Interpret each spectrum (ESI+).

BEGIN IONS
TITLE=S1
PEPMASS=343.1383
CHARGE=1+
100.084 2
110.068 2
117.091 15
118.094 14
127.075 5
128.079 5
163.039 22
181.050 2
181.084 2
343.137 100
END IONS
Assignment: Ion formula probably C14H24NaO8+. Estimated probability 0.70. Eluted at 93 s.
Peaks:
117.091 C6H13O2+
127.075 C7H11O2+
163.039 C9H7O3+
181.050 C9H9O4+
181.084 C8H14NaO3+
343.137 precursor

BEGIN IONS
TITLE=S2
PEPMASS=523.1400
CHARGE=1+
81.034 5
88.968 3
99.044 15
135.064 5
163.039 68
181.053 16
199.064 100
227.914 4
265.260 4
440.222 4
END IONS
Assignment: Fragments with one fitting formula: 99.044 C5H7O2+, 81.034 C5H5O+. Eluted at 111 s.

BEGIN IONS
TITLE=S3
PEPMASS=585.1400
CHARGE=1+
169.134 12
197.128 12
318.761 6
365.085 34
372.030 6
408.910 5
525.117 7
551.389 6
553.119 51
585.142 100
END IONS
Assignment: Ion formula probably C23H30NaO16+. A better scan would help confirm this. Estimated probability 0.57. Eluted at 124 s.
Peaks:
365.085 C15H18NaO9+
372.030 C12H13NaO12+•
553.119 C22H26NaO15+
585.142 precursor

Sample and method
Organism or sample type: Cucumis melo (melon)
Mass spectrometer: Q Exactive
Study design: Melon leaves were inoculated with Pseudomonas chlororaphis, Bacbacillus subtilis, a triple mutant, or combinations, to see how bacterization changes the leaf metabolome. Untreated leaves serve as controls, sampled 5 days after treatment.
Time: 5 days
Material: leaves
Treatment: Bacillus subtilis triple mutant alone
Study: bacterized leaves
